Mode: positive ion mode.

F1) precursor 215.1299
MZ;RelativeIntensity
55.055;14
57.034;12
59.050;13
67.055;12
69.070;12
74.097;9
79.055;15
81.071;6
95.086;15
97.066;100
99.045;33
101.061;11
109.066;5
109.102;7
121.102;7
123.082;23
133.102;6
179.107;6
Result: Composition C11H19O4+; not identified further. This scan alone may not settle the call. Confidence 0.97. Observed at 305 s.
Peak formulas, by exact mass: 55.055 C4H7+; 57.034 C3H5O+; 59.050 C3H7O+; 67.055 C5H7+; 69.070 C5H9+; 79.055 C6H7+; 81.071 C6H9+; 95.086 C7H11+; 97.066 C6H9O+; 99.045 C5H7O2+; 101.061 C5H9O2+; 109.066 C7H9O+; 109.102 C8H13+; 121.102 C9H13+ (C2H6O4 lost); 123.082 C8H11O+ (C3H8O3 lost); 133.102 C10H13+ (CH6O4 lost); 179.107 C11H15O2+ (2 H2O lost)

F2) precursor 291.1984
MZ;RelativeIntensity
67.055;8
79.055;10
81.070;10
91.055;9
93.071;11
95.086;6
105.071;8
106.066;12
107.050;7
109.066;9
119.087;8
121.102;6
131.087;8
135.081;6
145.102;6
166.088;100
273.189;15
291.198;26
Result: Ion formula probably C18H27O3+. Possibly formed in the source. Much of the strong signal is not assigned to this ion. Observed at 306 s.

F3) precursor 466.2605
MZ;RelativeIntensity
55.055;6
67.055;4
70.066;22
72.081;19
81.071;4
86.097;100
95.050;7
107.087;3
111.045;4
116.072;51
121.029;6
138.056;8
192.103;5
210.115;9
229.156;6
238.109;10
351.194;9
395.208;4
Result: Low-mass fragments fit 116.072 C5H10NO2+, 86.097 C5H12N+, 72.081 C4H10N+, 70.066 C4H8N+, 55.055 C4H7+. Candidate ion formulas, none certain: C28H36NO5+ (score 0.22, explains 96%). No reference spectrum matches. Observed at 307 s.

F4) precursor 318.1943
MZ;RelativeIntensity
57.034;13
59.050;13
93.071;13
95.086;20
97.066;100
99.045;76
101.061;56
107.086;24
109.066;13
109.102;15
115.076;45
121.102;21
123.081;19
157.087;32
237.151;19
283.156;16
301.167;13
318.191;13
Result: Ion C15H28NO6+, likely [M+NH4]+ of C15H24O6; structure open. This scan alone may not settle the call. Confidence 0.85. Observed at 310 s.
Peak formulas, by exact mass: 57.034 C3H5O+; 59.050 C3H7O+; 93.071 C7H9+; 95.086 C7H11+; 97.066 C6H9O+; 99.045 C5H7O2+; 101.061 C5H9O2+; 107.086 C8H11+; 109.066 C7H9O+; 109.102 C8H13+; 115.076 C6H11O2+; 121.102 C9H13+; 123.081 C8H11O+; 157.087 C8H13O3+; 237.151 C14H21O3+ (CH7NO3 lost); 283.156 C15H23O5+ (H2O + NH3 lost); 301.167 C15H25O6+ (NH3 lost); 318.191 precursor

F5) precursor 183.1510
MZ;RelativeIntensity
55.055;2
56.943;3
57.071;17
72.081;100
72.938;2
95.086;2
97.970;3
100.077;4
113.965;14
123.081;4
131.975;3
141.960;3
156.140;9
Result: Ion C10H19N2O+, likely [M+H]+ of C10H18N2O; structure open. This scan alone may not settle the call. Confidence 0.86. Observed at 310 s.
Peak formulas, by exact mass: 57.071 C4H9+; 72.081 C4H10N+; 100.077 C5H10NO+ (C5H9N lost); 123.081 C8H11O+ (C2H8N2 lost); 156.140 C9H18NO+ (HCN lost)

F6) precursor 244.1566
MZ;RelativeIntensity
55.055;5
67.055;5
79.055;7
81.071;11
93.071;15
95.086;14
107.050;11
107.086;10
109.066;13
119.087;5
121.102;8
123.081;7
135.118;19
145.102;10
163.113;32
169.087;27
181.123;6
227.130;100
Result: Ion formula probably C12H22NO4+. Another ion of the same compound would help confirm this. Confidence 0.84. Observed at 312 s.
Peak formulas, by exact mass: 55.055 C4H7+; 67.055 C5H7+; 79.055 C6H7+; 81.071 C6H9+; 93.071 C7H9+; 95.086 C7H11+; 107.050 C7H7O+; 107.086 C8H11+; 109.066 C7H9O+; 119.087 C9H11+; 121.102 C9H13+; 123.081 C8H11O+; 135.118 C10H15+; 145.102 C11H13+ (CH9NO4 lost); 163.113 C11H15O+ (CH7NO3 lost); 169.087 C9H13O3+ (C3H9NO lost); 181.123 C11H17O2+ (CH5NO2 lost); 227.130 C12H19O4+ (NH3 lost)

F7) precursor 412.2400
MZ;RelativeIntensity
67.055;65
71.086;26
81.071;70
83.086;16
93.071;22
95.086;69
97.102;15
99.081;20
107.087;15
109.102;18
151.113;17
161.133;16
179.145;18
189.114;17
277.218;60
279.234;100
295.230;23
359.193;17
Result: Ion C18H38NO7S+, likely [M+NH4]+ of C18H34O7S; structure open. Confidence 0.86. Observed at 312 s.
Peak formulas, by exact mass: 67.055 C5H7+; 71.086 C5H11+; 81.071 C6H9+; 83.086 C6H11+; 93.071 C7H9+; 95.086 C7H11+; 97.102 C7H13+; 99.081 C6H11O+; 107.087 C8H11+; 109.102 C8H13+; 151.113 C10H15O+; 161.133 C12H17+; 179.145 C12H19O+; 189.114 C9H17O4+; 359.193 C18H31O5S+ (2 H2O + NH3 lost)

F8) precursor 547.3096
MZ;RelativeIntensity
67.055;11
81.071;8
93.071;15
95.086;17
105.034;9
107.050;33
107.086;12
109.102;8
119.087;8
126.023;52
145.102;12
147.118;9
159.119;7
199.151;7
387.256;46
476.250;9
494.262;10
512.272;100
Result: Ion formula probably C26H47N2O8S+. Another ion of the same compound would help confirm this. Confidence 0.61. Observed at 313 s.
Peak formulas, by exact mass: 67.055 C5H7+; 81.071 C6H9+; 93.071 C7H9+; 95.086 C7H11+; 105.034 C7H5O+; 107.050 C7H7O+; 107.086 C8H11+; 109.102 C8H13+; 119.087 C9H11+; 126.023 C2H8NO3S+; 145.102 C11H13+; 147.118 C11H15+; 159.119 C12H15+; 476.250 C26H38NO5S+ (H9NO3 lost); 494.262 C26H40NO6S+ (2 H2O + NH3 lost); 512.272 C26H42NO7S+ (H2O + NH3 lost)

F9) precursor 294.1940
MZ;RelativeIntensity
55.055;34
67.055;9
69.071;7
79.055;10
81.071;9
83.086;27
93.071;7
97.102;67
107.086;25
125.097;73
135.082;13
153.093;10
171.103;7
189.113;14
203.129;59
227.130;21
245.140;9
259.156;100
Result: Ion C13H28NO6+, likely [M+NH4]+ of C13H24O6; structure open. This scan alone may not settle the call. Confidence 0.93. Observed at 314 s.
Peak formulas, by exact mass: 55.055 C4H7+; 67.055 C5H7+; 69.071 C5H9+; 79.055 C6H7+; 81.071 C6H9+; 83.086 C6H11+; 93.071 C7H9+; 97.102 C7H13+; 107.086 C8H11+; 125.097 C8H13O+; 135.082 C9H11O+; 153.093 C9H13O2+; 189.113 C9H17O4+; 203.129 C10H19O4+ (C3H9NO2 lost); 227.130 C12H19O4+ (CH9NO2 lost); 245.140 C12H21O5+ (CH7NO lost); 259.156 C13H23O5+ (H2O + NH3 lost)
Possible structures for C13H24O6 [M+NH4]+ (probability): 9-O-(2,3-dihydroxypropyl) 1-O-methyl nonanedioate, COC(=O)CCCCCCCC(=O)OCC(O)CO (in silico) (8%); COC(=O)CCCCCCCC(=O)OC(CO)CO (in silico) (3%); not listed (89%)

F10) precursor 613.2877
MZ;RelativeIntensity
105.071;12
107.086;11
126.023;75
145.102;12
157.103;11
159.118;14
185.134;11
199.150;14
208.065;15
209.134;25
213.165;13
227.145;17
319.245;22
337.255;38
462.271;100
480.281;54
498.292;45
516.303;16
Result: Tentatively 3-Sulfocholyltaurine, CC(CCC(=O)NCCS(=O)(=O)O)C1CCC2C3C(O)CC4CC(OS(=O)(=O)O)CCC4(C)C3CC(O)C12C or a related isomer (C26H45NO10S2, [M+NH4]+). Confidence 0.52. Observed at 315 s.
Peak formulas, by exact mass: 105.071 C8H9+; 107.086 C8H11+; 126.023 C2H8NO3S+; 145.102 C11H13+; 157.103 C12H13+; 159.118 C12H15+; 185.134 C14H17+; 199.150 C15H19+; 208.065 C7H14NO4S+; 213.165 C16H21+; 227.145 C16H19O+; 498.292 C23H48NO6S2+; 516.303 C26H46NO7S+ (H3NO3S lost)
Possible structures for C26H45NO10S2 [M+NH4]+ (probability): 3-Sulfocholyltaurine, CC(CCC(=O)NCCS(=O)(=O)O)C1CCC2C3C(O)CC4CC(OS(=O)(=O)O)CCC4(C)C3CC(O)C12C (26%); CC(CCC(=O)NCCS(=O)(=O)O)C1CCC2C3C(OS(=O)(=O)O)CC4CC(O)CCC4(C)C3CC(O)C12C (16%); not listed (58%)

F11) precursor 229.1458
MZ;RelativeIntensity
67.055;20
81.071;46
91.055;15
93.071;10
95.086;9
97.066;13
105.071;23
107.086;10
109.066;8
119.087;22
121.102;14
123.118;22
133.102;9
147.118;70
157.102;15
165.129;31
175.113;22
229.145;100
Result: Probably FA 12:2;O2, C12H20O4, as [M+H]+. This scan alone may not settle the call. Confidence 0.78. Observed at 322 s.
Peak formulas, by exact mass: 67.055 C5H7+; 81.071 C6H9+; 91.055 C7H7+; 93.071 C7H9+; 95.086 C7H11+; 97.066 C6H9O+; 105.071 C8H9+; 107.086 C8H11+; 109.066 C7H9O+; 119.087 C9H11+; 121.102 C9H13+; 123.118 C9H15+; 133.102 C10H13+ (C2H8O4 lost); 147.118 C11H15+ (CH6O4 lost); 157.102 C12H13+ (H8O4 lost); 165.129 C11H17O+ (CH2O2 + H2O lost); 175.113 C12H15O+ (3 H2O lost); 229.145 precursor

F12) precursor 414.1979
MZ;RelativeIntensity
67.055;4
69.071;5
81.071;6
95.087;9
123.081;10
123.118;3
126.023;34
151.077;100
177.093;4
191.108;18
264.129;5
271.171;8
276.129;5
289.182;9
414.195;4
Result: Ion C20H32NO6S+, likely [M+H]+ of C20H31NO6S; structure open. This scan alone may not settle the call. Confidence 0.92. Observed at 322 s.
Peak formulas, by exact mass: 69.071 C5H9+; 81.071 C6H9+; 95.087 C7H11+; 123.081 C8H11O+; 126.023 C2H8NO3S+; 151.077 C9H11O2+; 191.108 C12H15O2+; 264.129 C11H22NO4S+; 271.171 C18H23O2+; 276.129 C12H22NO4S+; 414.195 precursor
Possible structures for C20H31NO6S [M+H]+ (probability): Cc1c(O)cc2c(c1C)OC(C)(CCCC(C)C(=O)NCCS(=O)(=O)O)CC2 (in silico) (19%); not listed (81%)

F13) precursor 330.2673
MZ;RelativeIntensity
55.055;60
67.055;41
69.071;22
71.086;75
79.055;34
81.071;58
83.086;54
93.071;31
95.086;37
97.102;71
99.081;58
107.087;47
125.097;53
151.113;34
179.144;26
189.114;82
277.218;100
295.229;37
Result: Ion C18H36NO4+, likely [M+NH4]+ of C18H32O4; structure open. This scan alone may not settle the call. Confidence 0.91. Observed at 324 s.
Peak formulas, by exact mass: 55.055 C4H7+; 67.055 C5H7+; 69.071 C5H9+; 71.086 C5H11+; 79.055 C6H7+; 81.071 C6H9+; 83.086 C6H11+; 93.071 C7H9+; 95.086 C7H11+; 97.102 C7H13+; 99.081 C6H11O+; 107.087 C8H11+; 125.097 C8H13O+; 151.113 C10H15O+; 179.144 C12H19O+; 189.114 C9H17O4+; 277.218 C18H29O2+ (2 H2O + NH3 lost); 295.229 C18H31O3+ (H2O + NH3 lost)

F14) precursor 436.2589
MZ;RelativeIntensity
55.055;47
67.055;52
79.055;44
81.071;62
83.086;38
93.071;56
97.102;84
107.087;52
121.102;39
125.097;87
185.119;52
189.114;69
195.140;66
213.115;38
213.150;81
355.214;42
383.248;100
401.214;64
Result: Ion C20H38NO9+, likely [M+NH4]+ of C20H34O9; structure open. Confidence 0.95. Observed at 324 s.
Peak formulas, by exact mass: 55.055 C4H7+; 67.055 C5H7+; 79.055 C6H7+; 81.071 C6H9+; 83.086 C6H11+; 93.071 C7H9+; 97.102 C7H13+; 107.087 C8H11+; 121.102 C9H13+; 125.097 C8H13O+; 185.119 C10H17O3+; 189.114 C9H17O4+; 195.140 C12H19O2+; 213.115 C11H17O4+; 213.150 C12H21O3+; 355.214 C19H31O6+ (CH7NO3 lost)

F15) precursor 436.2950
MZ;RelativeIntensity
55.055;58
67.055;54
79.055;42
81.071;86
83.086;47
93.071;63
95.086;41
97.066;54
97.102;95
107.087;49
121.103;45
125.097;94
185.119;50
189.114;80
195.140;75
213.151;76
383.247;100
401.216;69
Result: Ion C21H42NO8+, likely [M+NH4]+ of C21H38O8; structure open. Confidence 0.88. Observed at 324 s.
Peak formulas, by exact mass: 55.055 C4H7+; 67.055 C5H7+; 79.055 C6H7+; 81.071 C6H9+; 83.086 C6H11+; 93.071 C7H9+; 95.086 C7H11+; 97.066 C6H9O+; 97.102 C7H13+; 107.087 C8H11+; 121.103 C9H13+; 125.097 C8H13O+; 185.119 C10H17O3+; 189.114 C9H17O4+; 195.140 C12H19O2+; 213.151 C12H21O3+; 383.247 C21H35O6+ (2 H2O + NH3 lost)

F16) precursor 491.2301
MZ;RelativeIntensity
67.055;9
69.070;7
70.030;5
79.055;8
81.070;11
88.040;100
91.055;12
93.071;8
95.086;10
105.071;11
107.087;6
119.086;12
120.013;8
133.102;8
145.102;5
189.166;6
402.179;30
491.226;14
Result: Ion C22H39N2O6S2+, likely [M+H]+ of C22H38N2O6S2; structure open. Confidence 0.73. Observed at 324 s.
Peak formulas, by exact mass: 67.055 C5H7+; 69.070 C5H9+; 70.030 C3H4NO+; 79.055 C6H7+; 81.070 C6H9+; 88.040 C3H6NO2+; 91.055 C7H7+; 93.071 C7H9+; 95.086 C7H11+; 105.071 C8H9+; 107.087 C8H11+; 119.086 C9H11+; 120.013 C3H6NO2S+; 133.102 C10H13+; 145.102 C11H13+; 189.166 C14H21+; 402.179 C19H32NO4S2+ (C3H7NO2 lost); 491.226 precursor

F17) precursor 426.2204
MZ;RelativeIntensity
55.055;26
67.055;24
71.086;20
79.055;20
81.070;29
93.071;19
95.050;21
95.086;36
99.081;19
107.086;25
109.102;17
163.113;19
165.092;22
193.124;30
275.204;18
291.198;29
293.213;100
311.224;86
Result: Low-mass fragments fit 71.086 C5H11+, 55.055 C4H7+. No confident formula. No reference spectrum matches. Observed at 325 s.

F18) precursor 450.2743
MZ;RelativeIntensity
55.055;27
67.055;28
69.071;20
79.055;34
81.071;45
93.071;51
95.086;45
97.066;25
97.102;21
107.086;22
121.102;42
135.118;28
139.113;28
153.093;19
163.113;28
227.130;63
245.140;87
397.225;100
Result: Ion C21H40NO9+, likely [M+NH4]+ of C21H36O9; structure open. Confidence 0.89. Observed at 326 s.
Peak formulas, by exact mass: 55.055 C4H7+; 67.055 C5H7+; 69.071 C5H9+; 79.055 C6H7+; 81.071 C6H9+; 93.071 C7H9+; 95.086 C7H11+; 97.066 C6H9O+; 97.102 C7H13+; 107.086 C8H11+; 121.102 C9H13+; 135.118 C10H15+; 139.113 C9H15O+; 153.093 C9H13O2+; 163.113 C11H15O+; 227.130 C12H19O4+; 245.140 C12H21O5+; 397.225 C21H33O7+ (2 H2O + NH3 lost)

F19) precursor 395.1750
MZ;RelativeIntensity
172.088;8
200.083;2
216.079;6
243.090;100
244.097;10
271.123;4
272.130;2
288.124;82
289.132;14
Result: Ion formula probably C21H23N4O4+. Confidence 0.53. Observed at 327 s.
Peak formulas, by exact mass: 172.088 C10H10N3+; 216.079 C11H10N3O2+; 243.090 C12H11N4O2+; 244.097 C14H14NO3+; 288.124 C16H18NO4+; 289.132 C14H17N4O3+

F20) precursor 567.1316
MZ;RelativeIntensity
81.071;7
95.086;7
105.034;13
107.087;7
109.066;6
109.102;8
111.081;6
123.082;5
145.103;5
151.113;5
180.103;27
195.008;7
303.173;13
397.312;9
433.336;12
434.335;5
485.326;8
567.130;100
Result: Ion formula probably C30H24NaO10+. This scan alone may not settle the call. Confidence 0.75. Observed at 328 s.
Peak formulas, by exact mass: 81.071 C6H9+; 95.086 C7H11+; 105.034 C7H5O+; 107.087 C8H11+; 109.066 C7H9O+; 109.102 C8H13+; 123.082 C8H11O+; 145.103 C11H13+; 151.113 C10H15O+; 567.130 precursor

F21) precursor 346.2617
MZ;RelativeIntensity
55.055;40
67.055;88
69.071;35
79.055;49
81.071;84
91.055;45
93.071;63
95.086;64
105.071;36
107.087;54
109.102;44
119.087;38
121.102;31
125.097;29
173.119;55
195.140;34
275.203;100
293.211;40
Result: Ion C18H36NO5+, likely [M+NH4]+ of C18H32O5; structure open. Confidence 0.85. Observed at 328 s.
Peak formulas, by exact mass: 55.055 C4H7+; 67.055 C5H7+; 69.071 C5H9+; 79.055 C6H7+; 81.071 C6H9+; 91.055 C7H7+; 93.071 C7H9+; 95.086 C7H11+; 105.071 C8H9+; 107.087 C8H11+; 109.102 C8H13+; 119.087 C9H11+; 121.102 C9H13+; 125.097 C8H13O+; 173.119 C9H17O3+; 275.203 C18H27O2+ (H9NO3 lost); 293.211 C18H29O3+ (2 H2O + NH3 lost)

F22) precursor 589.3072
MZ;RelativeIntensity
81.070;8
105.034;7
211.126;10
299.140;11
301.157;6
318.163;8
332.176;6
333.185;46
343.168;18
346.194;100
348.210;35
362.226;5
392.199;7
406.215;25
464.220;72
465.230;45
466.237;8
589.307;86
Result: Ion C33H41N4O6+, likely [M+H]+ of C33H40N4O6; structure open. Confidence 0.83. Observed at 328 s.
Peak formulas, by exact mass: 81.070 C6H9+; 105.034 C7H5O+; 211.126 C14H15N2+; 318.163 C20H20N3O+; 332.176 C21H22N3O+; 346.194 C22H24N3O+; 348.210 C22H26N3O+; 362.226 C23H28N3O+; 392.199 C23H26N3O3+; 465.230 C28H33O6+; 589.307 precursor
Possible structures for C33H40N4O6 [M+H]+ (probability): CC=C1C(=CC2=NC(=Cc3[nH]c(CC4NC(=O)C(CC)=C4C)c(C)c3CCC(=O)O)C(CCC(=O)O)=C2C)NC(=O)C1C (in silico) (10%); not listed (90%)

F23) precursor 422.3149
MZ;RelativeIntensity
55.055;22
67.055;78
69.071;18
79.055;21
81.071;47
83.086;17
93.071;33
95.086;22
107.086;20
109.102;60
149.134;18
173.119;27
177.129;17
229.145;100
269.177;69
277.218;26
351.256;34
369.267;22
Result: Probably MG 18:1;O3, C21H40O7, as [M+NH4]+. Confidence 0.72. Observed at 328 s.
Peak formulas, by exact mass: 55.055 C4H7+; 67.055 C5H7+; 69.071 C5H9+; 79.055 C6H7+; 81.071 C6H9+; 83.086 C6H11+; 93.071 C7H9+; 95.086 C7H11+; 107.086 C8H11+; 109.102 C8H13+; 149.134 C11H17+; 173.119 C9H17O3+; 177.129 C12H17O+; 229.145 C12H21O4+; 277.218 C18H29O2+; 351.256 C21H35O4+ (H9NO3 lost); 369.267 C21H37O5+ (2 H2O + NH3 lost)

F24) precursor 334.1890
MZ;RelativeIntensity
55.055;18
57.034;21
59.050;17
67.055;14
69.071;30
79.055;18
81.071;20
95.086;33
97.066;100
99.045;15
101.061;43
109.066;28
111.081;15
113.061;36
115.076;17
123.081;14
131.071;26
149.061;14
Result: Low-mass fragments fit 69.071 C5H9+, 59.050 C3H7O+, 57.034 C3H5O+, 55.055 C4H7+. Candidate ion formulas, none certain: C15H28NO7+ (score 0.46, explains 100%). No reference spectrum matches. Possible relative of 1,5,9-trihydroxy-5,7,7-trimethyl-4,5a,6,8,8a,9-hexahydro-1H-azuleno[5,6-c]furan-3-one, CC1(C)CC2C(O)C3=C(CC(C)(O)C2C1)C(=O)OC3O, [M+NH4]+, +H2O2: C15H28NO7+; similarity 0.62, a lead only. Observed at 329 s.

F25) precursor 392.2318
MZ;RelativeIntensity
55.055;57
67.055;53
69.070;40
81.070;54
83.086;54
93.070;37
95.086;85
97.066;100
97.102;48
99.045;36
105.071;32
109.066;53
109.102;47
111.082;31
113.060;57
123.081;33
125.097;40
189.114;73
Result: [M+NH4]+ of C18H30O8; best candidate, uncertain: 9-(8-carboxyoctanoylperoxy)-9-oxononanoic acid, O=C(O)CCCCCCCC(=O)OOC(=O)CCCCCCCC(=O)O. Confidence 0.55. Observed at 330 s.
Peak formulas, by exact mass: 55.055 C4H7+; 67.055 C5H7+; 69.070 C5H9+; 81.070 C6H9+; 83.086 C6H11+; 93.070 C7H9+; 95.086 C7H11+; 97.066 C6H9O+; 97.102 C7H13+; 99.045 C5H7O2+; 105.071 C8H9+; 109.066 C7H9O+; 109.102 C8H13+; 111.082 C7H11O+; 113.060 C6H9O2+; 123.081 C8H11O+; 125.097 C8H13O+; 189.114 C9H17O4+
Possible structures for C18H30O8 [M+NH4]+ (probability): 9-(8-carboxyoctanoylperoxy)-9-oxononanoic acid, O=C(O)CCCCCCCC(=O)OOC(=O)CCCCCCCC(=O)O (55%); not listed (45%)

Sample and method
Source: Mus musculus
MS platform: Q Exactive
Data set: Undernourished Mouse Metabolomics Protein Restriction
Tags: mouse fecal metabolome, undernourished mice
